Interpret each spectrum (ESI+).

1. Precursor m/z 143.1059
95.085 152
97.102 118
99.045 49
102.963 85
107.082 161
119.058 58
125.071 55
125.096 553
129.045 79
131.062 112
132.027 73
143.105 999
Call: By mass alone: 125.096 C8H13O+, 95.085 C7H11+. Formula: undetermined. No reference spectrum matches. Elutes at 0.8 min.

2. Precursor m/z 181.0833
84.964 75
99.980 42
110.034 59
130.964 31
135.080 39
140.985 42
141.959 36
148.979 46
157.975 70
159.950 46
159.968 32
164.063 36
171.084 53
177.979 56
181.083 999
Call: Best ion formula, uncertain: C8H14NaO3+. This scan alone may not settle the call. Elutes at 0.9 min.

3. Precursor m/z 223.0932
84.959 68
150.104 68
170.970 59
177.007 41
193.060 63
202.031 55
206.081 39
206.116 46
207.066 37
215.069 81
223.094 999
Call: Best ion formula, uncertain: C10H16NaO4+. This scan alone may not settle the call. Elutes at 1.1 min.

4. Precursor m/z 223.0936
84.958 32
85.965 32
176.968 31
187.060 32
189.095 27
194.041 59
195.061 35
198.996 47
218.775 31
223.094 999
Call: Best ion formula, uncertain: C10H16NaO4+. This scan alone may not settle the call. Elutes at 1.2 min.

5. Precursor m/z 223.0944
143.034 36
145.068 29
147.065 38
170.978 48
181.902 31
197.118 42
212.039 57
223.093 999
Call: Best ion formula, uncertain: C10H16NaO4+. This scan alone may not settle the call. Elutes at 1.3 min.

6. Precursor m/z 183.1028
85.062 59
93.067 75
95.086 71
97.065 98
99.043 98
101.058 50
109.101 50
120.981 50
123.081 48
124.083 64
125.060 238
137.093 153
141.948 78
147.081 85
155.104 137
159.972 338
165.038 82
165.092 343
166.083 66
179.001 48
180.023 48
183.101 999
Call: Neutral losses: H2O to 165.092, 2 H2O to 147.081, C2H4O2 to 123.081. By mass alone: 123.081 C8H11O+, 109.101 C8H13+, 97.065 C6H9O+. Formula: undetermined. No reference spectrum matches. Elutes at 1.4 min.

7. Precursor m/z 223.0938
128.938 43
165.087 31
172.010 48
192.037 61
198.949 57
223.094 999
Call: Best ion formula, uncertain: C10H16NaO4+. This scan alone may not settle the call. Elutes at 1.4 min.

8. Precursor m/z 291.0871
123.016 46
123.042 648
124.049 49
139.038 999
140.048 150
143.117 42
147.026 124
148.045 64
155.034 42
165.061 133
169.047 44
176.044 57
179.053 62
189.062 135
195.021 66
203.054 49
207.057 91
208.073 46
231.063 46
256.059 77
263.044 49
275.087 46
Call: C15H15O6+; most likely C15H14O6 as [M+H]+. No structure assigned. Elutes at 1.5 min.

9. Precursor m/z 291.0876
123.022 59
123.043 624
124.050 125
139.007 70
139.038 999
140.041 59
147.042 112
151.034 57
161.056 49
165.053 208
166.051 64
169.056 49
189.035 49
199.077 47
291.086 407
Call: The ion is C15H15O6+. This scan alone may not settle the call. Elutes at 1.5 min.

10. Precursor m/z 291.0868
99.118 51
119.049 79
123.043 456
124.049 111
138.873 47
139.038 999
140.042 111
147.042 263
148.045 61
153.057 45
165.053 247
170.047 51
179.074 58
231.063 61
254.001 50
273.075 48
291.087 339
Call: The ion is C15H15O6+. This scan alone may not settle the call. Elutes at 1.5 min.

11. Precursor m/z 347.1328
123.042 66
127.036 66
139.031 111
153.055 319 C8H9O3+
154.049 54
154.071 93
155.069 132 C8H11O3+
165.085 60
171.097 69
185.081 999 C9H13O4+
186.082 169
193.050 90
235.061 66
243.014 72
247.097 60 C14H15O4+
279.031 66
299.129 51
323.000 120
328.166 51
328.995 78
Call: C15H23O9+; most likely C15H22O9 as [M+H]+. No structure assigned. Elutes at 1.7 min.

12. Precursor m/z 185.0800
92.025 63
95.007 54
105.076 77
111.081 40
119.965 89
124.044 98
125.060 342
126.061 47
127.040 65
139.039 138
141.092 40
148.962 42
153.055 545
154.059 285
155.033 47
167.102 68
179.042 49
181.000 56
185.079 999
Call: Neutral losses: C2H6O to 139.039, C2H4O2 to 125.060. By mass alone: 153.055 C8H9O3+, 139.039 C7H7O3+, 125.060 C7H9O2+. Formula: undetermined. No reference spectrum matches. Elutes at 1.9 min.

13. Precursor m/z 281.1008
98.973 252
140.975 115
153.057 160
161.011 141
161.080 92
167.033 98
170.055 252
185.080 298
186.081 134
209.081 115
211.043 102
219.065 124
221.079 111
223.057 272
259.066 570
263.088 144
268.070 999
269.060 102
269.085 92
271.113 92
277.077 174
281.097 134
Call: Best ion formula, uncertain: C14H17O6+. This scan alone may not settle the call. Much of the strong signal is not assigned to this ion. Elutes at 1.9 min.

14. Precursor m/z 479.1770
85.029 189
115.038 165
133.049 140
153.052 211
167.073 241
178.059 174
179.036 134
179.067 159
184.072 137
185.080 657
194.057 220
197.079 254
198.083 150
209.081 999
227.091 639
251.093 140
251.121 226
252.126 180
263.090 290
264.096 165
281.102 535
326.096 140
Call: Likely Kelampayoside A, COc1cc(OC2OC(COC3OCC(O)(CO)C3O)C(O)C(O)C2O)cc(OC)c1OC or a close isomer (C20H30O13, [M+H]+). Elutes at 1.9 min.

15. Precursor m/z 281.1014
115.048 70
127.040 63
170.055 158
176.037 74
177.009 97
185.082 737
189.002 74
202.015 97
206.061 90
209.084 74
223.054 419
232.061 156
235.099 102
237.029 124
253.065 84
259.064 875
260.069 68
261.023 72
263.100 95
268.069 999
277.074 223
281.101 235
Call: The ion is C14H17O6+. This scan alone may not settle the call. Much of the strong signal is not assigned to this ion. Elutes at 2.0 min.

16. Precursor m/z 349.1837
89.056 25
125.058 89 C5H10NaO2+
127.043 50
153.056 189
154.060 172
155.071 38
179.030 27
185.081 611 C9H13O4+
186.081 130
187.087 40
211.055 28
267.072 28
268.074 32
291.083 32
330.934 28
331.074 25
349.184 999 C14H30NaO8+ precursor
Call: [M+Na]+ of C14H30O8; best candidate, uncertain: heptaethylene glycol, OCCOCCOCCOCCOCCOCCOCCO. Likely class: Organooxygen compounds. This ion alone may not settle the call. Elutes at 2.0 min.

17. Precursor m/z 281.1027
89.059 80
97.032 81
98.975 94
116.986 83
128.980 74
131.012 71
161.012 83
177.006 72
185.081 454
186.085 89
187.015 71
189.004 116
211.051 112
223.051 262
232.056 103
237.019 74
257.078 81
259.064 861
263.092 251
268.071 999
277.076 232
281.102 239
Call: The ion is C14H17O6+. This scan alone may not settle the call. Much of the strong signal is not assigned to this ion. Elutes at 2.0 min.

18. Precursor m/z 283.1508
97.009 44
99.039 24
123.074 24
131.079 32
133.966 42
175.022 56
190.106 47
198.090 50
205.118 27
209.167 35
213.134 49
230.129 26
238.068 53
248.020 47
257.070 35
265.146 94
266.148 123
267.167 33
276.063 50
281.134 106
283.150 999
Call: Best ion formula, uncertain: C13H24NaO5+. This scan alone may not settle the call. Elutes at 2.2 min.

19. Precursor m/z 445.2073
159.079 67
175.078 73
187.112 56 C13H15O+
193.085 152 C11H13O3+
217.121 111 C14H17O2+
247.133 132 C15H19O3+
265.144 999 C15H21O4+
266.151 87
Call: [M+H]+ of C21H32O10; a weak lead is dihydrophaseic acid 4-O-glucoside, CC(C=CC1(O)C2(C)COC1(C)CC(OC1OC(CO)C(O)C(O)C1O)C2)=CC(=O)O or something close to it. This scan alone may not settle the call. Elutes at 2.3 min.
Ranked candidates for C21H32O10 [M+H]+: dihydrophaseic acid 4-O-glucoside, CC(C=CC1(O)C2(C)COC1(C)CC(OC1OC(CO)C(O)C(O)C1O)C2)=CC(=O)O, p=0.56 | other, p=0.44

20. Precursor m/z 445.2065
159.117 42 C12H15+
193.082 59
199.111 44 C14H15O+
217.117 47
229.119 62
247.130 146
265.142 999 C15H21O4+
266.144 133
Call: [M+H]+ of C21H32O10; a weak lead is dihydrophaseic acid 4-O-glucoside, CC(C=CC1(O)C2(C)COC1(C)CC(OC1OC(CO)C(O)C(O)C1O)C2)=CC(=O)O or something close to it. This scan alone may not settle the call. Elutes at 2.3 min.
Ranked candidates for C21H32O10 [M+H]+: dihydrophaseic acid 4-O-glucoside, CC(C=CC1(O)C2(C)COC1(C)CC(OC1OC(CO)C(O)C(O)C1O)C2)=CC(=O)O, p=0.56 | other, p=0.44

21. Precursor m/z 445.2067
112.047 50
145.052 59
145.065 58 C10H9O+
149.097 46
153.095 83
159.072 50
160.084 74
175.084 73
176.082 45
177.080 59
185.095 68 C13H13O+
189.095 46
191.111 55
193.082 114
217.120 119
229.124 47
247.134 282
248.133 56
265.144 999 C15H21O4+
266.148 162
267.147 49
285.128 96
Call: C21H33O10+; most likely C21H32O10 as [M+H]+. No structure assigned. Elutes at 2.3 min.
Ranked candidates for C21H32O10 [M+H]+: dihydrophaseic acid 4-O-glucoside, CC(C=CC1(O)C2(C)COC1(C)CC(OC1OC(CO)C(O)C(O)C1O)C2)=CC(=O)O, p=0.34 | other, p=0.66

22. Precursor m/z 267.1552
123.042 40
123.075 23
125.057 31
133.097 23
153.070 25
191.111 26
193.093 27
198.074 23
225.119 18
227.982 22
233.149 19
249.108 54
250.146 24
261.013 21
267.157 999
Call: Best ion formula, uncertain: C13H24NaO4+. This scan alone may not settle the call. Elutes at 2.4 min.
